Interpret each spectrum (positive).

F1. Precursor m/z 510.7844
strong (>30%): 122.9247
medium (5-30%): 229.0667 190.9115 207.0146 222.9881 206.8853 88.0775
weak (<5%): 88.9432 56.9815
Likely inorganic or metal-containing ion. Estimated probability 0.80. Elutes at 53 s.

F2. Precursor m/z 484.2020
strong (>30%): 484.2007 [C18H31N5NaO9+ precursor] 284.1217
medium (5-30%): 241.0795 150.0526 [C6H9NNaO2+] 221.0901 [C9H14N2NaO3+] 413.1643 239.1006 [C9H16N2NaO4+] 368.1430 440.1996 267.0965 [C10H16N2NaO5+] 323.1574 [C11H23N4O7+ (C7H8NNaO2 lost)] 213.0854 [C7H14N2NaO4+] 395.1537 [C15H24N4NaO7+ (C3H7NO2 lost)] 439.1822 [C17H28N4NaO8+ (CH3NO lost)] 223.0682 [C5H11N4O6+] 214.1038 [C5H16N3O6+] 177.0330 305.1465 [C11H21N4O6+ (C7H10NNaO3 lost)] 367.1517 [C17H23N2O7+ (CH8N3NaO2 lost)] 281.1835 350.1314 [C11H20N5O8+ (C7H11NaO lost)] 226.1404 [C7H20N3O5+] 378.2000 195.0741 [C7H12N2NaO3+] 466.1883
weak (<5%): 196.0582 [C7H11NNaO4+] 396.2113 [C17H31N3NaO6+ (CN2O3 lost)] 180.0273 [C6H7NNaO4+]
Tentatively Ala-gamma-Glu-meso-Dap-Ala, CC(N)C(=O)NC(CCC(=O)NC(CCCC(N)C(=O)O)C(=O)NC(C)C(=O)O)C(=O)O or a related isomer (C18H31N5O9, [M+Na]+). Another ion of the same compound would help confirm this. Estimated probability 0.59. Elutes at 53 s.

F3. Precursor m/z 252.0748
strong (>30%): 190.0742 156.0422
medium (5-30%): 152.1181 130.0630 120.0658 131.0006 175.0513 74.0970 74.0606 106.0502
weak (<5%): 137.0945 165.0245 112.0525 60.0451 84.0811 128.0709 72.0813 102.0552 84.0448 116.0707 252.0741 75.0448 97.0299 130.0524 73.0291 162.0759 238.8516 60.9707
By mass alone: 120.0658 C4H10NO3+, 106.0502 C3H8NO3+, 74.0970 C4H12N+, 74.0606 C3H8NO+. No confident formula. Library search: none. Elutes at 53 s.

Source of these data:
Sample origin: Nostoc punctiforme PCC 73102
Mass spectrometer: Q Exactive HF
Study design: Twenty cyanobacterial strains were grown in shaking flasks to build reference metabolomes for microbeMASST. Supernatants were extracted by solid phase extraction and cell pellets with 80% methanol, so each strain is measured in two extract types.
Run details: extract: 80% methanol; material: cell pellet; setting: shaking flask culture
Data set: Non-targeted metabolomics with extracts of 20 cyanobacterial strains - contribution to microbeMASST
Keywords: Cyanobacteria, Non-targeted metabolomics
